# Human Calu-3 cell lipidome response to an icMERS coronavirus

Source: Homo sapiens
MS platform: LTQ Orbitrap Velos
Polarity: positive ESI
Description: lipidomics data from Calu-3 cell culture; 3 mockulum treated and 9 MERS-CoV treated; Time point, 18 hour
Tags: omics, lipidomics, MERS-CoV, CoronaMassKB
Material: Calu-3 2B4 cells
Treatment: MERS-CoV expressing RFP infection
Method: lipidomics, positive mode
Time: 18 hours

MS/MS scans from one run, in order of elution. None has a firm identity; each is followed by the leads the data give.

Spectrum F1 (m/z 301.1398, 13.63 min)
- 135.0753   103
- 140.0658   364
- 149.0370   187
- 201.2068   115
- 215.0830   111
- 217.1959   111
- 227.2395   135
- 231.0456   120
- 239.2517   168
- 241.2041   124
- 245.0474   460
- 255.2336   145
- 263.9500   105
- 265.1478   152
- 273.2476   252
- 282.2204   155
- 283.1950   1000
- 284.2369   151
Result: Ion formula probably C16H22NaO4+. Some main peaks are unassigned, so the spectrum may be mixed.

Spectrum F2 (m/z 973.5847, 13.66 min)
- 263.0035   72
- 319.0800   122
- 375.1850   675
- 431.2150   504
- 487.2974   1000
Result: Ion formula probably C58H87O8P2+. A better scan would help confirm this. Confidence 0.82.
Annotated peaks: 375.1850: C18H33O4P2+

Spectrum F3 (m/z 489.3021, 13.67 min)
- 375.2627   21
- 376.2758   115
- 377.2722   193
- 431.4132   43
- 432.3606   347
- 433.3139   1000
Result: Ion formula probably C29H44O4P+. What was isolated is the M+2 isotope of that ion.

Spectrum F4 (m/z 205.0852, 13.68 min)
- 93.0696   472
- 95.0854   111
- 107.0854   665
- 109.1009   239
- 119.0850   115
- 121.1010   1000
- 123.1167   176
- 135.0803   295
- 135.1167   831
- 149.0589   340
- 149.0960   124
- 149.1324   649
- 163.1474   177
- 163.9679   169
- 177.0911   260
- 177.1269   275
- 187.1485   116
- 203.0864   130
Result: Ion formula probably C12H13O3+. Confidence 0.62.
Annotated peaks: 93.0696: C7H9+ loss of C5H4O3; 107.0854: C8H11+ loss of C4H2O3; 119.0850: C9H11+ loss of C3H2O3; 121.1010: C9H13+ loss of C3O3; 135.0803: C9H11O+ loss of C3H2O2; 149.0589: C9H9O2+ loss of C3H4O; 149.0960: C10H13O+ loss of C2O2; 177.0911: C11H13O2+ loss of CO
Structure candidates for C12H14O4 [M+H-H2O]+, most likely first: 4-(4-ethoxyphenyl)-4-oxobutanoic acid, CCOc1ccc(C(=O)CCC(=O)O)cc1 0.33; other 0.67

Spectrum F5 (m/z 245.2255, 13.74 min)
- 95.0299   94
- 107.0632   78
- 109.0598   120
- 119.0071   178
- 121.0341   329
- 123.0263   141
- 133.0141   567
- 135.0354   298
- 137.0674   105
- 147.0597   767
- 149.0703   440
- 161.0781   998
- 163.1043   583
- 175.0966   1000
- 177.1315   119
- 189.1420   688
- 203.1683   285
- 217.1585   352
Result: Composition C18H29+; not identified further. A better scan would help confirm this. Some main peaks are unassigned, so the spectrum may be mixed.

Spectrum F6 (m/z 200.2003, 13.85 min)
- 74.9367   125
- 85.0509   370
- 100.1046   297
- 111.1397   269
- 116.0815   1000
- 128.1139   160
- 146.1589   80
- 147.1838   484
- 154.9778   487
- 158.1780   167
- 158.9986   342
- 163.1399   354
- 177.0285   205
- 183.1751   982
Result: Composition C12H26NO+; not identified further. Some main peaks are unassigned, so the spectrum may be mixed.

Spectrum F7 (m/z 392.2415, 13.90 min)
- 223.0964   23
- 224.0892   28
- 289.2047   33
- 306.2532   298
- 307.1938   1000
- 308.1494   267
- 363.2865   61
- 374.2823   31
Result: Tentative formulas, best first: C22H34NO5+ 0.47.

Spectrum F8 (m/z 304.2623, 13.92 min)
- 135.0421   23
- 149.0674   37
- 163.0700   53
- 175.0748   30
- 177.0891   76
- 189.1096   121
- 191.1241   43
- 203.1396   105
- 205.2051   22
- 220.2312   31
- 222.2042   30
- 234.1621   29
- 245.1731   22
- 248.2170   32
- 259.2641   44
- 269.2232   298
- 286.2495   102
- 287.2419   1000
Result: Ion formula probably C20H34NO+. Some main peaks are unassigned, so the spectrum may be mixed.

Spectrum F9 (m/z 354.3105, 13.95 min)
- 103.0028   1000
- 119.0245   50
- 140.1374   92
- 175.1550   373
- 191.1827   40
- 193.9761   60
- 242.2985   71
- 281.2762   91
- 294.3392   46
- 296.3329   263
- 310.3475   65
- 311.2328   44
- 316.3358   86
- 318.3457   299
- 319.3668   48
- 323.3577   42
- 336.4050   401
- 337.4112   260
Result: Likely siloxane background ion. A better scan would help confirm this. Confidence 0.93.

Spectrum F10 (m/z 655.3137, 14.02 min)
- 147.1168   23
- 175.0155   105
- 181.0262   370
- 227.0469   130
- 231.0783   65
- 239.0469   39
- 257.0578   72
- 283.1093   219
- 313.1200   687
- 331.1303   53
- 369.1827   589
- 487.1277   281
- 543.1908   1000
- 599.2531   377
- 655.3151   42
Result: Losses from the precursor: C4H8 to 599.2531. Tentative formulas, best first: C40H44N2NaO5+ 0.14.

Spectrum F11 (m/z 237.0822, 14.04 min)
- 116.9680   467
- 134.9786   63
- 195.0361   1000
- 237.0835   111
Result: Likely calcium adduct ion: CaC8H21O3S+. Confidence 0.93.

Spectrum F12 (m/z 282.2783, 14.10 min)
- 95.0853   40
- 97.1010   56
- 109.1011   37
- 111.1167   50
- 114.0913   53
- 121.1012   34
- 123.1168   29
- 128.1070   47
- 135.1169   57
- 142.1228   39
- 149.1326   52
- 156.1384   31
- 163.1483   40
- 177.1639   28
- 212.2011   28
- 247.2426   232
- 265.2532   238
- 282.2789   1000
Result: A weak lead: FA 18:1 amide, C18H35NO, [M+H]+. Confidence 0.61.
Annotated peaks: 95.0853: C7H11+ loss of C11H25NO; 97.1010: C7H13+ loss of C11H23NO; 109.1011: C8H13+ loss of C10H23NO; 111.1167: C8H15+ loss of C10H21NO; 114.0913: C6H12NO+ loss of C12H24; 121.1012: C9H13+ loss of C9H23NO; 123.1168: C9H15+ loss of C9H21NO; 128.1070: C7H14NO+ loss of C11H22; 135.1169: C10H15+ loss of C8H21NO; 142.1228: C8H16NO+ loss of C10H20; 149.1326: C11H17+ loss of C7H19NO; 156.1384: C9H18NO+ loss of C9H18; 212.2011: C13H26NO+ loss of C5H10; 247.2426: C18H31+ loss of H2O + NH3; 265.2532: C18H33O+ loss of NH3; 282.2789: precursor

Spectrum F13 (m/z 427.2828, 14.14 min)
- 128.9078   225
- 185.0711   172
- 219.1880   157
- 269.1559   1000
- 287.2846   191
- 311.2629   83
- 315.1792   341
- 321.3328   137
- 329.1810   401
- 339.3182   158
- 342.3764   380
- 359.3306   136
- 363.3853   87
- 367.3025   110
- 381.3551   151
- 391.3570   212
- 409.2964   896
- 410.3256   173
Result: Ion formula probably C27H39O4+. A better scan would help confirm this. Some main peaks are unassigned, so the spectrum may be mixed.

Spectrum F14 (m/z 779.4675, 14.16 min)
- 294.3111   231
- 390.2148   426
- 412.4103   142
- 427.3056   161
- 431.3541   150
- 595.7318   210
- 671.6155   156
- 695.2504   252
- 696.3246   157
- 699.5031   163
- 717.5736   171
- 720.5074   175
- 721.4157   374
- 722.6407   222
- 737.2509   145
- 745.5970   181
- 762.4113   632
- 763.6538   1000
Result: Ion formula probably C44H68NaO10+. Some main peaks are unassigned, so the spectrum may be mixed.

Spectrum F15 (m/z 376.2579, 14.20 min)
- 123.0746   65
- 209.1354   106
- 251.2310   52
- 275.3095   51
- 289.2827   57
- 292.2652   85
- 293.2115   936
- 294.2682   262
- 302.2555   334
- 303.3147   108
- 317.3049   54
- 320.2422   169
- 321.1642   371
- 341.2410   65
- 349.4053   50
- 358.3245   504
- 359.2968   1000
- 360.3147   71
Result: Composition C21H34N3O3+; not identified further. A better scan would help confirm this.
